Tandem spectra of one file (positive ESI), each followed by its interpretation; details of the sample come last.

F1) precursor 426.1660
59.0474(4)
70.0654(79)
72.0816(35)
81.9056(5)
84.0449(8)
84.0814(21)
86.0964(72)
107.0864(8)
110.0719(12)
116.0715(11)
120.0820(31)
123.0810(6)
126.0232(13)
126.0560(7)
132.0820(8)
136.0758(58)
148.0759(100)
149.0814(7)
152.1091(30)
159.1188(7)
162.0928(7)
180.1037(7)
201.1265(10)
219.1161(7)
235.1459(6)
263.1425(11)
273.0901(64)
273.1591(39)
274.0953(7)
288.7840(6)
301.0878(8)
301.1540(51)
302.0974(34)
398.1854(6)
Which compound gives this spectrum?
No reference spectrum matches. No confident formula. Fragments with one fitting formula: 126.0560 C6H8NO2+, 123.0810 C8H11O+, 116.0715 C5H10NO2+, 107.0864 C8H11+, 86.0964 C5H12N+, 84.0814 C5H10N+, 84.0449 C4H6NO+, 72.0816 C4H10N+, 70.0654 C4H8N+. Commonly read as 86.0964 (leucine or isoleucine immonium), 84.0814 (lysine or pipecolate immonium), 70.0654 (proline immonium), though other structures fit. Observed at 152 s.

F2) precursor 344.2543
72.0810(50) C4H10N+
81.0704(7) C6H9+
84.0815(5) C5H10N+
85.0291(4) C4H5O2+
86.0964(100) C5H12N+
87.1003(3)
93.0707(9) C7H9+
95.0864(9) C7H11+
107.0503(4)
109.1023(5)
119.0869(10)
120.0820(4)
126.0235(11)
132.1028(4) C6H14NO2+
133.1023(4)
137.0979(11)
148.0059(11)
149.0984(3)
159.1181(3)
185.1678(70)
186.1714(10)
201.1306(3)
213.1632(25) C16H21+
245.1897(5)
281.1573(4)
299.1664(4)
Identity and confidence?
Tentatively Val-Leu-Ile, CCC(C)C(NC(=O)C(CC(C)C)NC(=O)C(N)C(C)C)C(=O)O or a related isomer (C17H33N3O4, [M+H]+). Likely class: Polypeptides. Observed at 152 s.
Chance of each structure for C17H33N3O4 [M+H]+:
  Val-Ile-Ile, CCC(C)C(NC(=O)C(NC(=O)C(N)C(C)C)C(C)CC)C(=O)O, p=0.06
  Val-Ile-Leu, CCC(C)C(NC(=O)C(N)C(C)C)C(=O)NC(CC(C)C)C(=O)O, p=0.04
  Val-Leu-Ile, CCC(C)C(NC(=O)C(CC(C)C)NC(=O)C(N)C(C)C)C(=O)O, p=0.03
  something else, p=0.87

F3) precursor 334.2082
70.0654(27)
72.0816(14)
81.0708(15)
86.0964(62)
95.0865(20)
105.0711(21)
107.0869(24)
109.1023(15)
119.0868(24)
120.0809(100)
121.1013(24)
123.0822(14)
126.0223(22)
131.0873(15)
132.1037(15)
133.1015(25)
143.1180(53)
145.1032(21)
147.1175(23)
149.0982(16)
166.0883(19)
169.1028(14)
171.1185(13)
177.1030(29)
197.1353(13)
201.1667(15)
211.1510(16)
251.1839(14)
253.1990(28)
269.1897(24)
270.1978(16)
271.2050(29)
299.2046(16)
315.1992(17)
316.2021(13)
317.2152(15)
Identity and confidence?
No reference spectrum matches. No confident formula. Fragments with one fitting formula: 133.1015 C10H13+, 121.1013 C9H13+, 120.0809 C8H10N+, 95.0865 C7H11+, 86.0964 C5H12N+, 81.0708 C6H9+, 72.0816 C4H10N+, 70.0654 C4H8N+. Commonly read as 120.0809 (phenylalanine immonium), 86.0964 (leucine or isoleucine immonium), 70.0654 (proline immonium), though other structures fit. Observed at 152 s.

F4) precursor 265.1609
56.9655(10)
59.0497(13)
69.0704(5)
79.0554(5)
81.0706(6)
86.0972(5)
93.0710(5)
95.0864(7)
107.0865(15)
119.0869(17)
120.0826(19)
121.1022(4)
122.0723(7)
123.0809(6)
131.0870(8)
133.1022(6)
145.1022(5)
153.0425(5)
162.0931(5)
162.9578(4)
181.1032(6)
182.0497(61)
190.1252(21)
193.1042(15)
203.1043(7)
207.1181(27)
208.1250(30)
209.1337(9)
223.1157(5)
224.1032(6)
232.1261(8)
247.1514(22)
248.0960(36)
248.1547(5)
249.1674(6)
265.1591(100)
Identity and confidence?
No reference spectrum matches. No confident formula. Losses from the precursor: H2O to 247.1514. Fragments with one fitting formula: 145.1022 C11H13+, 133.1022 C10H13+, 123.0809 C8H11O+, 121.1022 C9H13+, 107.0865 C8H11+, 95.0864 C7H11+, 81.0706 C6H9+, 69.0704 C5H9+, 59.0497 C3H7O+. Observed at 152 s.

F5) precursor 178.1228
58.0656(22) C3H8N+
88.0217(6)
91.0542(13) C7H7+ (C4H9NO lost)
119.0493(49) C8H7O+ (C3H9N lost)
119.0867(2)
120.0541(4)
133.1028(4)
147.0452(2)
155.9770(4)
161.0983(3)
172.9546(4)
174.9877(2)
178.1227(100) precursor
What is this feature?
C11H16NO+; most likely C11H15NO as [M+H]+. No structure assigned. This scan alone may not settle the call. Observed at 152 s.

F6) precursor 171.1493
55.0546(8) C4H7+
67.0545(21) C5H7+
72.0446(58) C3H6NO+ (C6H13N lost)
83.0856(21) C6H11+ (C3H8N2O lost)
88.9532(4)
89.0709(96) C3H9N2O+ (C6H10 lost)
89.9403(4)
90.0748(3)
99.0043(5)
107.9515(5)
109.1013(27) C8H13+ (CH6N2O lost)
122.0192(19)
125.9626(8)
130.9665(16)
132.0036(8)
148.9770(30)
150.0142(38)
171.1491(100) precursor
Identity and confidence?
[M+H]+ of C9H18N2O; best candidate, uncertain: 3-Cyclohexyl-1,1-dimethylurea, CN(C)C(=O)NC1CCCCC1. Observed at 153 s.
Chance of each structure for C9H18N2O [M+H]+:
  3-Cyclohexyl-1,1-dimethylurea, CN(C)C(=O)NC1CCCCC1, p=0.61
  something else, p=0.39

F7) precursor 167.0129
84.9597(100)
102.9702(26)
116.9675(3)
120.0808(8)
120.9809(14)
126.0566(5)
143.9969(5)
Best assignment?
Reads as inorganic or metal-containing ion. Observed at 153 s.

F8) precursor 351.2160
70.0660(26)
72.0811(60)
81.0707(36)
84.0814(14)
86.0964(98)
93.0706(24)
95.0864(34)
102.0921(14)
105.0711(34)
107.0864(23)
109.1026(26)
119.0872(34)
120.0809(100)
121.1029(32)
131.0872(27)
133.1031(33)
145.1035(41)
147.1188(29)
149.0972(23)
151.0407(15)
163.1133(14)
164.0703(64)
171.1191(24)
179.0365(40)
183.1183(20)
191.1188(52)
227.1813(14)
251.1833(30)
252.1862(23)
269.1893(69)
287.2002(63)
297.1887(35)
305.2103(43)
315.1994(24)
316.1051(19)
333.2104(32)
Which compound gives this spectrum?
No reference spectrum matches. No confident formula. Losses from the precursor: CH2O2 to 305.2103, CH2O2 + H2O to 287.2002. Fragments with one fitting formula: 120.0809 C8H10N+, 107.0864 C8H11+, 102.0921 C5H12NO+, 95.0864 C7H11+, 93.0706 C7H9+, 86.0964 C5H12N+, 84.0814 C5H10N+, 81.0707 C6H9+, 72.0811 C4H10N+, 70.0660 C4H8N+. Commonly read as 120.0809 (phenylalanine immonium), 86.0964 (leucine or isoleucine immonium), 70.0660 (proline immonium), though other structures fit. Observed at 154 s.

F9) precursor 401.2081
55.0549(4)
70.0654(32) C4H8N+
72.0810(100) C4H10N+
73.0847(3)
84.0452(11) C4H6NO+
84.0818(13) C5H10N+
86.0964(71) C5H12N+
95.0862(5) C7H11+
101.0712(3)
107.0505(26)
107.0864(4)
110.0725(6)
116.0717(9)
120.0824(11)
123.0441(26) C7H7O2+
126.0924(4)
129.1035(8)
143.1195(4)
149.0611(9)
159.0929(4)
165.0553(19) C9H9O3+
170.0616(4)
173.1330(3)
196.0987(5)
199.1494(4)
215.1433(10) C15H19O+
219.1532(5)
220.1331(93) C13H18NO2+
221.1394(11)
236.1280(87) C13H18NO3+
237.1356(16) C13H19NO3+•
237.1635(63) C18H21+
238.1673(10)
253.1587(64) C18H21O+
254.1597(7)
401.2088(49) precursor
Identity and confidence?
C22H29N2O5+; most likely C22H28N2O5 as [M+H]+. No structure assigned. Observed at 154 s.
Chance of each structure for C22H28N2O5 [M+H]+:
  O=C(CCc1ccc(O)cc1)NCCCCNC(=O)CCc1ccc(O)c(O)c1 (in silico), p=0.22
  something else, p=0.78

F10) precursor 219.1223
56.9655(4)
67.0551(26) C5H7+
72.0814(6)
90.9776(15)
105.0707(6) C8H9+
107.0066(3)
107.0504(7)
109.1012(69) C8H13+
110.1056(7)
119.0870(5)
120.0820(4)
129.0721(4)
131.0876(5)
133.0654(3)
133.1024(6)
137.0975(7)
145.1037(4)
147.0819(4)
147.1181(7)
155.1066(32) C9H15O2+ (CH2O2 + H2O lost)
161.0610(5)
172.9543(6)
173.0971(4)
173.1173(100) C9H17O3+ (CH2O2 lost)
174.1226(12)
174.9861(5)
175.1141(6)
185.0991(3)
Best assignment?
[M+H]+ of C10H18O5; best candidate, uncertain: 2-Hydroxydecanedioic acid, O=C(O)CCCCCCCC(O)C(=O)O. This scan alone may not settle the call. Observed at 155 s.
Chance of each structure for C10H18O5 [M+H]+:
  2-Hydroxydecanedioic acid, O=C(O)CCCCCCCC(O)C(=O)O, p=0.51
  something else, p=0.49

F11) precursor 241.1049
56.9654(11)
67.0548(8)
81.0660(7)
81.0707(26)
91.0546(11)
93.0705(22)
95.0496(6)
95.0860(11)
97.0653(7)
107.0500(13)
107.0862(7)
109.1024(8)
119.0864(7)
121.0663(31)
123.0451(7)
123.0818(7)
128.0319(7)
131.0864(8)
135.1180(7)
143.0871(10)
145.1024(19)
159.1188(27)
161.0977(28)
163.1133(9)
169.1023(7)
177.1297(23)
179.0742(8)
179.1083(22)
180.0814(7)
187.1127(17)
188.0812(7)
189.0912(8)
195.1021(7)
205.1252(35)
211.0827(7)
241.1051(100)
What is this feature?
Tentative composition C10H18NaO5+. This scan alone may not settle the call. Much of the strong signal is not assigned to this ion. Observed at 155 s.

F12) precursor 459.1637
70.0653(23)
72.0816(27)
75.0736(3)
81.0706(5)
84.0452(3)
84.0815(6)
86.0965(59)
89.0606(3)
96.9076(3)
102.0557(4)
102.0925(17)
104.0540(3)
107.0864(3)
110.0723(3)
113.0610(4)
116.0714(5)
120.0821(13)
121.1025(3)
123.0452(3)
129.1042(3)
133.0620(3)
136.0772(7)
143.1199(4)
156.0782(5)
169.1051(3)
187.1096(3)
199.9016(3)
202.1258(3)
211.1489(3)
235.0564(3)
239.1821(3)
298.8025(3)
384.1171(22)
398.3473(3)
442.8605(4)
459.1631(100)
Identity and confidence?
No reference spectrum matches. No confident formula. Fragments with one fitting formula: 116.0714 C5H10NO2+, 107.0864 C8H11+, 102.0557 C4H8NO2+, 89.0606 C4H9O2+, 86.0965 C5H12N+, 84.0815 C5H10N+, 81.0706 C6H9+, 72.0816 C4H10N+, 70.0653 C4H8N+. Commonly read as 86.0965 (leucine or isoleucine immonium), 70.0653 (proline immonium), though other structures fit. Observed at 156 s.

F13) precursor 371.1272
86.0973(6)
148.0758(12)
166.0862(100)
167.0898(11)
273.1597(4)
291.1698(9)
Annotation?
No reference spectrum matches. Ranked ion formulas (unconfirmed): C16H23N2O6S+ (81% of fragment height). Fragments with one fitting formula: 86.0973 C5H12N+. Observed at 157 s.

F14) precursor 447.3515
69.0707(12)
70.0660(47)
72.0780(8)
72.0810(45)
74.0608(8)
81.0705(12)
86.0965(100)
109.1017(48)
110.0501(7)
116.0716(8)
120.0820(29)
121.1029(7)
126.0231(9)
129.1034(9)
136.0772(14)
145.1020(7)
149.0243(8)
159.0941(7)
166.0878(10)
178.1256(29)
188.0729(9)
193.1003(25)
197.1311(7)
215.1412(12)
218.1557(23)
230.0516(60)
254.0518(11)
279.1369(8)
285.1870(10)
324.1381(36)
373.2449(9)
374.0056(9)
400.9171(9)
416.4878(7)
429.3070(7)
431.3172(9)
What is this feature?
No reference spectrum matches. No confident formula. Fragments with one fitting formula: 145.1020 C11H13+, 116.0716 C5H10NO2+, 109.1017 C8H13+, 86.0965 C5H12N+, 81.0705 C6H9+, 74.0608 C3H8NO+, 72.0810 C4H10N+, 70.0660 C4H8N+, 69.0707 C5H9+. Commonly read as 86.0965 (leucine or isoleucine immonium), 70.0660 (proline immonium), though other structures fit. Observed at 159 s.

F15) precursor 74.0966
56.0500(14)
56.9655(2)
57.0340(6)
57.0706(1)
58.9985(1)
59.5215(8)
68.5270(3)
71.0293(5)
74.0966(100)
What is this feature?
Tentative composition C4H12N+. Observed at 159 s.

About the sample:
Species: Mus musculus
Mass spectrometer: Q-Exactive
Study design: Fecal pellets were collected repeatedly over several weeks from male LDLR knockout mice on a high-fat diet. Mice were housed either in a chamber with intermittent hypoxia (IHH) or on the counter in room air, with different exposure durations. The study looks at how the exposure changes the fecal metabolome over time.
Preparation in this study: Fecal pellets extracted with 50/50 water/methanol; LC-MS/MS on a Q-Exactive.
Medium: high-fat diet
Genotype: LDLR knockout
Dose: 8 weeks
Time: collection 7
Extract: 50/50 water/methanol
Latitude and longitude as deposited: 32.84 N, 117.26 W
Treatment: intermittent hypoxia (IHH)
Setting: In chamber
Material: feces
Cage: 2
Study: Mouse Fecal Metabolites
